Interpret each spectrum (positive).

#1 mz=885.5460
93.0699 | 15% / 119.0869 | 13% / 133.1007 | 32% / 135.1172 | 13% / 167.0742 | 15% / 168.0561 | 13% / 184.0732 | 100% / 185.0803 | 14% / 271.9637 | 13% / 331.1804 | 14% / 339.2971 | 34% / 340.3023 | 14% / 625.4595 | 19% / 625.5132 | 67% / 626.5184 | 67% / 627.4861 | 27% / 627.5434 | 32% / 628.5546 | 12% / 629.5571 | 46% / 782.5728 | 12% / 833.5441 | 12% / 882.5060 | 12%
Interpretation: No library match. No formula scored well. Low-mass fragments fit 168.0561 C10H6N3+, 135.1172 C10H15+, 119.0869 C9H11+, 93.0699 C7H9+. Eluted at 592 s.

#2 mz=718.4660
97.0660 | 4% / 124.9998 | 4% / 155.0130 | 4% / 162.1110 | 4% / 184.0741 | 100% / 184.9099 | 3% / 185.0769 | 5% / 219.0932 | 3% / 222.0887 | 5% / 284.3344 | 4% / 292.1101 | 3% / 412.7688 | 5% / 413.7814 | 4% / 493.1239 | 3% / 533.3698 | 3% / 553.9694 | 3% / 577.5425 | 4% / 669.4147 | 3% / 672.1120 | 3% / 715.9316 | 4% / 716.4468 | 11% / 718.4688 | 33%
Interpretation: A weak lead: PS 31:2, C37H68NO10P, [M+H]+. Confidence 0.69. Eluted at 595 s.
Peak formulas, by exact mass: 184.0741 = C5H15NO4P+ | 718.4688 = C37H69NO10P+ precursor

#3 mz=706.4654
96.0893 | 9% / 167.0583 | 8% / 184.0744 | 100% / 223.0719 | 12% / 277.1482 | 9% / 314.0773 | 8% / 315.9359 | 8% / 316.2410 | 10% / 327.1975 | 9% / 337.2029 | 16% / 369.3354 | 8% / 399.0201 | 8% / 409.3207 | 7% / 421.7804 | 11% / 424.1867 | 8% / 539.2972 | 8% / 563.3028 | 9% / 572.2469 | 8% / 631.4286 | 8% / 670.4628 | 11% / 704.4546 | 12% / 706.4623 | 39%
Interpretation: A weak lead: PC 28:2;O2, C36H68NO10P, [M+H]+. Confidence 0.52. Eluted at 610 s.
Peak formulas, by exact mass: 184.0744 = C5H15NO4P+ | 327.1975 = C21H27O3+ | 337.2029 = C19H29O5+ | 563.3028 = C27H48O10P+ (C9H21N lost) | 706.4623 = C36H69NO10P+ precursor

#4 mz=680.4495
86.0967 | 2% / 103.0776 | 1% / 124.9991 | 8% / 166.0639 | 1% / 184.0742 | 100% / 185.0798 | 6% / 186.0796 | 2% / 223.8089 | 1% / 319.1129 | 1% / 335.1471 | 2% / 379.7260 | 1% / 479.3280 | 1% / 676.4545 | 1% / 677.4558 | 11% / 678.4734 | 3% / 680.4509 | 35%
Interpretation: Best ion formula, uncertain: C34H67NO10P+. This scan alone may not settle the call. Confidence 0.79. Eluted at 599 s.
Peak formulas, by exact mass: 184.0742 = C5H15NO4P+ | 680.4509 = C34H67NO10P+ precursor

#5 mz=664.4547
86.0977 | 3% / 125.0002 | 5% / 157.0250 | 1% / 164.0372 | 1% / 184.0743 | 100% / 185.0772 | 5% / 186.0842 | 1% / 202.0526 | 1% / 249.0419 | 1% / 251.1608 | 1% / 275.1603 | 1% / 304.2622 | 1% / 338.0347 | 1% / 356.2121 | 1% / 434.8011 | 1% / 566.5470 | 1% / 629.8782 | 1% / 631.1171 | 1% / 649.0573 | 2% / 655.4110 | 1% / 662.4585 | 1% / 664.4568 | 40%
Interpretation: Ion C34H67NO9P+, likely [M+H]+ of C34H66NO9P; structure open. Confidence 0.82. Eluted at 615 s.
Peak formulas, by exact mass: 125.0002 = C2H6O4P+ | 184.0743 = C5H15NO4P+ | 664.4568 = C34H67NO9P+ precursor

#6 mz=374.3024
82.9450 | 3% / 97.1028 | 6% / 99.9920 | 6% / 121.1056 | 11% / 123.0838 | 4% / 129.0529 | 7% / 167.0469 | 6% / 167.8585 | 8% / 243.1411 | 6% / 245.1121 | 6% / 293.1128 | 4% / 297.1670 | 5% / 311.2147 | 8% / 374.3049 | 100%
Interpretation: Composition C22H41NNaO2+; not identified further. Another ion of the same compound would help confirm this. Eluted at 598 s.

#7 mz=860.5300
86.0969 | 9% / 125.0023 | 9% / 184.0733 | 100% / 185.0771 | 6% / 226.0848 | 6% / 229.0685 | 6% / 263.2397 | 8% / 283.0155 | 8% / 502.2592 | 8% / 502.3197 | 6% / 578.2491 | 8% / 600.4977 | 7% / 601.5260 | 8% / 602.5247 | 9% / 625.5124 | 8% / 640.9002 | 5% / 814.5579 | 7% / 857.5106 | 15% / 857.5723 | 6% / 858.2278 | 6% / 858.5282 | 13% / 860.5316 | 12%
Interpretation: Best ion formula, uncertain: C44H79NO13P+. Confidence 0.57. Eluted at 598 s.
Peak formulas, by exact mass: 184.0733 = C9H12O4+• | 226.0848 = C7H17NO5P+ | 263.2397 = C18H31O+ | 502.2592 = C24H41NO8P+ | 860.5316 = C44H79NO13P+ precursor

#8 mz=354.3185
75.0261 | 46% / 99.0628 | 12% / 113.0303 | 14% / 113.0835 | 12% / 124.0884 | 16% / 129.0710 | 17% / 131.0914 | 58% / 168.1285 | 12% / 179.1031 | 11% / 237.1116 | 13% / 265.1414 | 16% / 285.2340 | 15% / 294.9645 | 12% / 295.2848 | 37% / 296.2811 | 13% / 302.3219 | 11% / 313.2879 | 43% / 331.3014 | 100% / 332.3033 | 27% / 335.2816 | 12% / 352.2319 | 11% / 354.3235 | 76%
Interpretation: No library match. No formula scored well. Low-mass fragments fit 129.0710 C10H9+. Eluted at 613 s.

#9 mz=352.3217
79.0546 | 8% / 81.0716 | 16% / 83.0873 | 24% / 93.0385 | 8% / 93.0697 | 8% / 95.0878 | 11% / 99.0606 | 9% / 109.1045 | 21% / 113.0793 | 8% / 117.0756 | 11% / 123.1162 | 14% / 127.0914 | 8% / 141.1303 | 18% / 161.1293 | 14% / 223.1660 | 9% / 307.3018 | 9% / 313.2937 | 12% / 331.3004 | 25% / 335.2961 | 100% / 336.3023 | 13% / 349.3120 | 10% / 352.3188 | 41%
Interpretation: Composition C22H42NO2+; not identified further. Eluted at 598 s.

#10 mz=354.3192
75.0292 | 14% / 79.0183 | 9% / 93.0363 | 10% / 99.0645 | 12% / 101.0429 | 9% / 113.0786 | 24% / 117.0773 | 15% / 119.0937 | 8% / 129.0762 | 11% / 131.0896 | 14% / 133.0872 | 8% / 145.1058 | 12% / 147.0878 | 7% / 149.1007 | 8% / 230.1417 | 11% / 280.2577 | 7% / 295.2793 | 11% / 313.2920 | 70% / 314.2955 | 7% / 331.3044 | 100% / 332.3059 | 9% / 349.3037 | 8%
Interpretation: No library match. No formula scored well. Low-mass fragments fit 133.0872 C6H13O3+, 79.0183 C5H3O+. Eluted at 612 s.

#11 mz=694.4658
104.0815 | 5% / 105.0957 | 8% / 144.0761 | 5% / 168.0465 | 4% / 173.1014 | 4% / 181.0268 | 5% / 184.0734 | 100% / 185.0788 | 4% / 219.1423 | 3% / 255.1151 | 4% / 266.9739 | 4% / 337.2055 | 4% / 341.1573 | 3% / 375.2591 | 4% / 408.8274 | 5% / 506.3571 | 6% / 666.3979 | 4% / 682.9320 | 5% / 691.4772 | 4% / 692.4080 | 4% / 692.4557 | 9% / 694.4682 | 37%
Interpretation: Best ion formula, uncertain: C35H69NO10P+. Confidence 0.83. Eluted at 598 s.
Peak formulas, by exact mass: 181.0268 = C5H10O5P+ | 184.0734 = C5H15NO4P+ | 694.4682 = C35H69NO10P+ precursor
Ranked candidates for C35H69NO10P [M]+: CCCCCCCCCCCC(=O)OC1C(COP(=O)(O)OCC[N+](C)(C)C)OC(OC)C1OC(=O)CCCCCCCCCCC (0.14) | none of these (0.86)

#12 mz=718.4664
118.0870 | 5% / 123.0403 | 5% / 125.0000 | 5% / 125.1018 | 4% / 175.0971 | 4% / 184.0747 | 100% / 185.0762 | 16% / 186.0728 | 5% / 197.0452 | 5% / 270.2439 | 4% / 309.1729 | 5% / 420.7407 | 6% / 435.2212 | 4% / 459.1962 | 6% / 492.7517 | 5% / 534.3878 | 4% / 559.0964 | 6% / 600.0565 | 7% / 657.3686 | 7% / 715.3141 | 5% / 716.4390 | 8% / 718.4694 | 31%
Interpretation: A weak lead: PS 31:2, C37H68NO10P, [M+H]+. Confidence 0.58. Eluted at 597 s.
Peak formulas, by exact mass: 118.0870 = C5H12NO2+ | 125.0000 = C2H6O4P+ | 175.0971 = C8H15O4+ | 184.0747 = C5H15NO4P+ | 197.0452 = C9H9O5+ | 270.2439 = C16H32NO2+ | 309.1729 = C17H25O5+ | 718.4694 = C37H69NO10P+ precursor

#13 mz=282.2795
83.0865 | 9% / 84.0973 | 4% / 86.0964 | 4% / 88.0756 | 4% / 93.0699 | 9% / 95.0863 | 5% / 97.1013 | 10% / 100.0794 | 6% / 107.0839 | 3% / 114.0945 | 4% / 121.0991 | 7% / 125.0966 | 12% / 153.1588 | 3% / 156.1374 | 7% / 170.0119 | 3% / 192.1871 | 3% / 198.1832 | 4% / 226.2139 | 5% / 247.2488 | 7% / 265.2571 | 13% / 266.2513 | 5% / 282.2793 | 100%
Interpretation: Composition C18H36NO+; not identified further. Eluted at 612 s.

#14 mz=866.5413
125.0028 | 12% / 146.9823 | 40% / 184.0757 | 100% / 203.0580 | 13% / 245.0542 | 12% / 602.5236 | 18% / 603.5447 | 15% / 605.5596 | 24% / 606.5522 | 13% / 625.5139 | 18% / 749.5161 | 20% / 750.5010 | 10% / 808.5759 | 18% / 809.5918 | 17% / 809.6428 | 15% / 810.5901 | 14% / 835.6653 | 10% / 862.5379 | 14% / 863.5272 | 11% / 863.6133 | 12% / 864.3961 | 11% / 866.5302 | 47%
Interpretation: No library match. No formula scored well. Eluted at 598 s.

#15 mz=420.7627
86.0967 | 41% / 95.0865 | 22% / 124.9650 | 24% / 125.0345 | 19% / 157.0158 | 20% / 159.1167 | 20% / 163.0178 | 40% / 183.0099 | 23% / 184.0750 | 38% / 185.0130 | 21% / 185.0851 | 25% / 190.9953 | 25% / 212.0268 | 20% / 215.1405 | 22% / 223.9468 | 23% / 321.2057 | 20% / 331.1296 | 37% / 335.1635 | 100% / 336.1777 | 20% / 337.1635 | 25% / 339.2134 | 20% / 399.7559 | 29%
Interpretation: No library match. No formula scored well. Low-mass fragments fit 125.0345 C5H5N2O2+, 95.0865 C7H11+, 86.0967 C5H12N+. Eluted at 597 s.

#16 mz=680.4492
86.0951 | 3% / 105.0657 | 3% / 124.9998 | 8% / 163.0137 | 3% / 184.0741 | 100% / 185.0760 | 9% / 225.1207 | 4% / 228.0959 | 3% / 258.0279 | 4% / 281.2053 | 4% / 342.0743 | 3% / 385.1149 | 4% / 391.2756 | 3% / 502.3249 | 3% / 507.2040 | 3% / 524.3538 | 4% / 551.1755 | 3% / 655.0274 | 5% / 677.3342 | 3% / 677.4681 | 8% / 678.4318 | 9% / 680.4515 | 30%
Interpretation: Best ion formula, uncertain: C34H67NO10P+. This scan alone may not settle the call. Confidence 0.79. Eluted at 601 s.
Peak formulas, by exact mass: 124.9998 = C2H6O4P+ | 184.0741 = C5H15NO4P+ | 680.4515 = C34H67NO10P+ precursor

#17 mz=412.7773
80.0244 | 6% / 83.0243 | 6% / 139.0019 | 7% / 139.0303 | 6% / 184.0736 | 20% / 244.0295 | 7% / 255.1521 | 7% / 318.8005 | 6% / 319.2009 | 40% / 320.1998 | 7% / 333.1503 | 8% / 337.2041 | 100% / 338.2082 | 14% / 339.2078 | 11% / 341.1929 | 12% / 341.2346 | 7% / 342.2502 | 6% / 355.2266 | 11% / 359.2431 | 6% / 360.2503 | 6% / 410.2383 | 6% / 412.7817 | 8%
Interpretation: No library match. No formula scored well. Low-mass fragments fit 83.0243 C3H3N2O+, 80.0244 C3H2N3+. Eluted at 597 s.

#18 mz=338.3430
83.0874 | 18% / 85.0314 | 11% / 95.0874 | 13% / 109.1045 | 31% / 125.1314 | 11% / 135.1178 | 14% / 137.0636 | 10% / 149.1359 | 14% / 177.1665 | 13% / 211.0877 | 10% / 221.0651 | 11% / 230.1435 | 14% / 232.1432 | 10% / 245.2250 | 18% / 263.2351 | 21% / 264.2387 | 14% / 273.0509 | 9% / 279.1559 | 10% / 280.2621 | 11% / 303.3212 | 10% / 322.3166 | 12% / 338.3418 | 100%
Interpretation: Best ion formula, uncertain: C22H44NO+. This scan alone may not settle the call. Eluted at 590 s.

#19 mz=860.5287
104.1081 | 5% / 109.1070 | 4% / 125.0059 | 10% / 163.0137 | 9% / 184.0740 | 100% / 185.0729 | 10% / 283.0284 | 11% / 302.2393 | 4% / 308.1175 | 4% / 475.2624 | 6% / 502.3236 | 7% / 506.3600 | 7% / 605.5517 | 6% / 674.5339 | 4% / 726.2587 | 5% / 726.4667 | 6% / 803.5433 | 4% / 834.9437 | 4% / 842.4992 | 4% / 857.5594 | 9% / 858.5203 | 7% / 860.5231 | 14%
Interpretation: Best ion formula, uncertain: C44H79NO13P+. Confidence 0.52. Eluted at 591 s.
Peak formulas, by exact mass: 184.0740 = C5H15NO4P+ | 605.5517 = C39H73O4+

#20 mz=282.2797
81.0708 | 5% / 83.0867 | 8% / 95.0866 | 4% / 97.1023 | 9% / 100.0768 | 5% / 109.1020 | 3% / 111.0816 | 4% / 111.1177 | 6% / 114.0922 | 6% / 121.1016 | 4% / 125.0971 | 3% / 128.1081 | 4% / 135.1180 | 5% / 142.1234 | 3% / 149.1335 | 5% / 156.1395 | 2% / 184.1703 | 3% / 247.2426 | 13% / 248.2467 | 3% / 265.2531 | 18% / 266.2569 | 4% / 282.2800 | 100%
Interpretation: A weak lead: FA 18:1 amide, C18H35NO, [M+H]+. Confidence 0.51. Eluted at 614 s.
Peak formulas, by exact mass: 81.0708 = C6H9+ | 83.0867 = C6H11+ (C12H25NO lost) | 95.0866 = C7H11+ (C11H25NO lost) | 97.1023 = C7H13+ (C11H23NO lost) | 100.0768 = C5H10NO+ (C13H26 lost) | 109.1020 = C8H13+ (C10H23NO lost) | 111.0816 = C7H11O+ (C11H25N lost) | 111.1177 = C8H15+ (C10H21NO lost) | 114.0922 = C6H12NO+ (C12H24 lost) | 121.1016 = C9H13+ (C9H23NO lost) | 125.0971 = C8H13O+ (C10H23N lost) | 128.1081 = C7H14NO+ (C11H22 lost) | 135.1180 = C10H15+ (C8H21NO lost) | 142.1234 = C8H16NO+ (C10H20 lost) | 149.1335 = C11H17+ (C7H19NO lost) | 156.1395 = C9H18NO+ (C9H18 lost) | 184.1703 = C11H22NO+ (C7H14 lost) | 247.2426 = C18H31+ (H2O + NH3 lost) | 265.2531 = C18H33O+ (NH3 lost) | 282.2800 = C18H36NO+ precursor

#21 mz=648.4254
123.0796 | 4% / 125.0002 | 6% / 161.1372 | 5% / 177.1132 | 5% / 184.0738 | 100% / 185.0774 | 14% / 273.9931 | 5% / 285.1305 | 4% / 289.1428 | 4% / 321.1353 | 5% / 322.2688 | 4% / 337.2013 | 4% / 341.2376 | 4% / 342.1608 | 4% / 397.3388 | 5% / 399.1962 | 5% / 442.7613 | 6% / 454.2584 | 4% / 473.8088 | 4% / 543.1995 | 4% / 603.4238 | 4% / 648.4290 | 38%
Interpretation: Best ion formula, uncertain: C33H63NO9P+. This scan alone may not settle the call. Confidence 0.70. Eluted at 600 s.
Peak formulas, by exact mass: 125.0002 = C2H6O4P+ | 184.0738 = C5H15NO4P+ | 321.1353 = C17H21O6+ | 454.2584 = C20H41NO8P+ (C13H22O lost) | 648.4290 = C33H63NO9P+ precursor

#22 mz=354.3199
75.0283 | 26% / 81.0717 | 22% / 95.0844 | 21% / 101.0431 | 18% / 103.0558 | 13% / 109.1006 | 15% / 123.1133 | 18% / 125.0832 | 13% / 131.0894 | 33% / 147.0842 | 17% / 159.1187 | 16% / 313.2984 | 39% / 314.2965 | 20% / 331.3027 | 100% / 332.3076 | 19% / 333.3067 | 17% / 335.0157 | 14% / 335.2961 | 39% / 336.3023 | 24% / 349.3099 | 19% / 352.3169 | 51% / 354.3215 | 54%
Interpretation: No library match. No formula scored well. Eluted at 597 s.

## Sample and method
Organism or sample type: Mus musculus
Mass spectrometer: maXis 4G
Preparation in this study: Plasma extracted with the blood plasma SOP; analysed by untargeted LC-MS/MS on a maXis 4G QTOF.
Group: specific-pathogen-free mouse
Data set: Nobel twin study blood plasma
Accession: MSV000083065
